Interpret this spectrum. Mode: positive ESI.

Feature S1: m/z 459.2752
strong (>30%): 367.228 [C24H31O3+ (loss of C3H8O3)] 385.238 [C24H33O4+ (loss of C3H6O2)] 441.303 459.273 [precursor]
medium (5-30%): 67.055 [C5H7+] 81.034 [C5H5O+] 81.070 [C6H9+] 83.086 [C6H11+] 95.050 [C6H7O+] 95.086 [C7H11+] 97.102 [C7H13+] 111.081 [C7H11O+] 119.086 [C9H11+] 125.096 [C8H13O+] 147.117 [C11H15+] 175.112 [C12H15O+] 189.113 [C9H17O4+] 193.123 [C12H17O2+] 273.149 [C17H21O3+ (loss of C10H18O3)] 339.231 [C23H31O2+ (loss of C4H8O4)] 349.216 [C24H29O2+ (loss of C3H10O4)] 357.241 403.250 [C24H35O5+ (loss of C3H4O)] 423.292
weak (<5%): 121.101 [C9H13+] 145.101 [C11H13+] 169.177 280.903
Call: Ion formula C27H39O6+; adduct and structure open. A better scan would help confirm this. It comes off at 6.6 min.

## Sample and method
Source: Quercus muehlenbergii
Mass spectrometer: Orbitrap Fusion
Material: leaf
Setting: botanical garden, adult live plants
Title: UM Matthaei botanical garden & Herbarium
Keywords: Plant peptides
MassIVE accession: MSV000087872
